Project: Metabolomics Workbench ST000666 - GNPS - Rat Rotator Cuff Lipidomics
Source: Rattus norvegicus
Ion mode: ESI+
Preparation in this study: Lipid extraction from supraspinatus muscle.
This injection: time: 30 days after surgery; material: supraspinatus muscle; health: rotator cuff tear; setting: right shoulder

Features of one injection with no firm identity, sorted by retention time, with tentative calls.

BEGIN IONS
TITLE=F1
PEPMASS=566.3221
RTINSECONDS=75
566.3231 100 C28H50NNaO7P+ precursor
564.5414 1
526.4178 1
526.2927 38
508.2885 1
507.2486 36 C25H41NaO7P+
505.1848 1
467.2771 1
448.3443 2
385.2744 55 C25H37O3+
384.0655 1
383.2577 6
372.0574 3
371.0559 2
361.2741 3 C23H37O3+
354.2751 1
330.0145 1
195.0357 2
146.9810 6 C2H5NaO4P+
86.0967 1
END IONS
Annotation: C28H50NNaO7P+; most likely C28H50NO7P as [M+Na]+. No structure assigned. Class: Glycerophospholipids. Confidence 0.94.

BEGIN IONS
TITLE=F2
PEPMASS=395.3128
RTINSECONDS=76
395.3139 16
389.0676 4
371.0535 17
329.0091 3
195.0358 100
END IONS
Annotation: Best ion formula, uncertain: C22H44NaO4+. Another ion of the same compound would help confirm this. Some main peaks are unassigned, so the spectrum may be mixed.

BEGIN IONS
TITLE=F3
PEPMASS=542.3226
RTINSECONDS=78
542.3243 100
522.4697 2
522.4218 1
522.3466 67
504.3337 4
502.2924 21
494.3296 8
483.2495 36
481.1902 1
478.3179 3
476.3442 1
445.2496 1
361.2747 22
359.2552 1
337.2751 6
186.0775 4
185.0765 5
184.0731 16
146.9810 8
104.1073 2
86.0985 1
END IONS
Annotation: The ion is C26H50NNaO7P+.

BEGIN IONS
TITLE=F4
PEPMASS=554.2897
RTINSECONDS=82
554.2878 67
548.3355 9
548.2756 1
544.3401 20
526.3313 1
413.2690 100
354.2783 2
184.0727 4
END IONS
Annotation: Losses from the precursor: C2H8NO4P to 413.2690. Ranked ion formulas (unconfirmed): C35H40NO5+ 0.14. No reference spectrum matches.

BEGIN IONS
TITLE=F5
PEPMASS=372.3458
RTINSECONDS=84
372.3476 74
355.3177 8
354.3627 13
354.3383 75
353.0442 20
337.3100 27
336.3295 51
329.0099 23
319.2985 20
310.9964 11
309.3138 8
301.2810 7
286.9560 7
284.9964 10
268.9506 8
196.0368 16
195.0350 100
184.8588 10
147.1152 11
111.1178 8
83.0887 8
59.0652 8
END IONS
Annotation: Best ion formula, uncertain: C22H46NO3+. This scan alone may not settle the call.

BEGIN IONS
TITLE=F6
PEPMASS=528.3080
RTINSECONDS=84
528.3092 53 C27H47NO7P+ precursor
510.2954 2
508.4499 6
508.3401 33
490.3275 3
394.3305 16 C24H44NO3+
387.2896 100 C25H39O3+
386.1141 2
372.3477 4
372.0623 1
371.0555 4
356.2926 2
354.3415 6
336.3256 1
311.0113 4
269.0048 3
227.1783 2
195.0378 2
184.0727 12 C5H15NO4P+
161.1313 1
147.1143 1
145.1020 1
END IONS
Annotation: Best ion formula, uncertain: C27H47NO7P+. Class: Glycerophospholipids. Confidence 0.81.

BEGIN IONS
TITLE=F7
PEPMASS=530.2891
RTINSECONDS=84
530.2877 67 C26H45NO8P+ precursor
528.4006 7
528.3079 57
508.4521 6
508.4321 2
508.3460 23
490.3292 3
471.2446 3
394.3334 5 C24H44NO3+
394.3130 3
389.2692 69 C24H37O4+
387.2915 100 C25H39O3+
371.0558 2
354.3376 3
330.2758 3
269.2239 3
225.1092 2
203.1796 3
184.0736 4 C5H15NO4P+
131.0848 2
103.0398 4 C4H7O3+
57.0374 3
END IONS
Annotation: The ion is C26H45NO8P+. Class: Glycerophospholipids. This scan alone may not settle the call. Confidence 0.92.

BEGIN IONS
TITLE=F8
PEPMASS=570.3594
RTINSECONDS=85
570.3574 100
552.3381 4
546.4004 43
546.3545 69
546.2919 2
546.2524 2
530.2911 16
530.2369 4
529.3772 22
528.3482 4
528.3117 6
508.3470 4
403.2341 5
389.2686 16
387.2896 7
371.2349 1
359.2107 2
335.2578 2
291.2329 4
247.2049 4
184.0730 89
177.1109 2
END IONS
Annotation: Best ion formula, uncertain: C30H53NO7P+. This scan alone may not settle the call.

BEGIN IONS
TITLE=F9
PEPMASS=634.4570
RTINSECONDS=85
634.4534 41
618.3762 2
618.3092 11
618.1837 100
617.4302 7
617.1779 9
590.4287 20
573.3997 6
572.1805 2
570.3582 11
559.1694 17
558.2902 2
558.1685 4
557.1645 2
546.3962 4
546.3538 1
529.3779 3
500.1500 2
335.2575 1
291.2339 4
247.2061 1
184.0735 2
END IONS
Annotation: Best ion formula, uncertain: C33H64NO10+. This scan alone may not settle the call. Some main peaks are unassigned, so the spectrum may be mixed.

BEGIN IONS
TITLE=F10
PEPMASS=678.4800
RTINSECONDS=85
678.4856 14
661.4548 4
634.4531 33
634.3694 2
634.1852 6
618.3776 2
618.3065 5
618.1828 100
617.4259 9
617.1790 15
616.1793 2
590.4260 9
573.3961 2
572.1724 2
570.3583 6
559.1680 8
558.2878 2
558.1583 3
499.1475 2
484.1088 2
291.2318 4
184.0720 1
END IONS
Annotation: Best ion formula, uncertain: C35H68NO11+. This scan alone may not settle the call. Some main peaks are unassigned, so the spectrum may be mixed.

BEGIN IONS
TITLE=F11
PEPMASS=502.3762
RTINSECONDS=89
502.3734 100 C27H52NO7+ precursor
485.3483 59 C27H49O7+
485.3100 1
484.2934 2
461.1902 4
443.2766 4
430.4021 25
430.3622 3
430.3178 3 C23H44NO6+
361.2744 10
359.2074 25 C18H31O7+
335.2619 2
313.2774 3
291.2328 10
271.1538 2
247.2051 7 C17H27O+
209.1159 3
191.1046 1
177.1103 4
165.0915 6 C10H13O2+
147.0790 2
89.0596 2
END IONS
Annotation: [M+NH4]+ of C27H48O7; a weak lead is CCCCCCC(C)(C)c1ccc(OCCOCCOCCOCCOCCOCCO)cc1 or something close to it. This scan alone may not settle the call. Confidence 0.51.
Ranked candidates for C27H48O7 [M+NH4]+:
CCCCCCC(C)(C)c1ccc(OCCOCCOCCOCCOCCOCCO)cc1, p=19%
CCCCCCCCCc1ccc(OCCOCCOCCOCCOCCOCCO)cc1, p=16%
not listed, p=65%

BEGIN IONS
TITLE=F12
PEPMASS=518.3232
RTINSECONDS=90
518.3233 100 C24H50NNaO7P+ precursor
516.6845 1
506.4386 1
506.2919 5
502.3753 12
502.2899 3 C23H46NNaO7P+
485.3500 8
461.1863 1
459.2484 34 C21H41NaO7P+
451.1622 1
433.1534 1
430.4071 2
365.2690 9 C22H37O4+
361.2752 1
359.2047 3
335.2560 1
313.2740 15 C19H37O3+
291.2306 1
195.0360 2
146.9816 11 C2H5NaO4P+
86.0964 1
END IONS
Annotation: Tentatively the lipid LPC 16:0 (C24H50NO7P, [M+Na]+). Confidence 0.64.

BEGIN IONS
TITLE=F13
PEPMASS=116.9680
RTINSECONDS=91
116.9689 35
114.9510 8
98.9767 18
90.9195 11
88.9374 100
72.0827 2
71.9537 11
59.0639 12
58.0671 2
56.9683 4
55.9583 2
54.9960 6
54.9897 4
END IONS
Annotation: Reads as inorganic or metal-containing ion. Confidence 0.80.

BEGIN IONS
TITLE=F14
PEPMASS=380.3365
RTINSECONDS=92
380.3380 18 C20H46NO5+ precursor
363.3115 100 C20H43O5+
338.9718 4
292.9790 2
274.9733 2
257.2465 1
256.9669 2
195.1231 26 C8H19O5+
177.1121 5
151.0936 2
149.0242 2
133.0863 4
89.0589 6
85.1019 2
71.0878 3
57.0742 4
END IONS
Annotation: [M+NH4]+ of C20H42O5; probably 3,6,9,12-Tetraoxatetracosan-1-ol, CCCCCCCCCCCCOCCOCCOCCOCCO or a near isomer. Class: Organooxygen compounds. Confidence 0.74.
Ranked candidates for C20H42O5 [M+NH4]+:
3,6,9,12-Tetraoxatetracosan-1-ol, CCCCCCCCCCCCOCCOCCOCCOCCO, p=74%
2-[2-[2-[2-(9-methylundecoxy)ethoxy]ethoxy]ethoxy]ethanol, CCC(C)CCCCCCCCOCCOCCOCCOCCO, p=3%
2-[2-[2-[2-(10-methylundecoxy)ethoxy]ethoxy]ethoxy]ethanol, CC(C)CCCCCCCCCOCCOCCOCCOCCO, p=3%
not listed, p=20%

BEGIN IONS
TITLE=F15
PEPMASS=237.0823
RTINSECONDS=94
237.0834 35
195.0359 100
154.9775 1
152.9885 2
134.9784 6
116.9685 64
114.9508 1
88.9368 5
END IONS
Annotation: Likely calcium adduct ion: CaC8H21O3S+. May be an in-source fragment. Confidence 0.93.
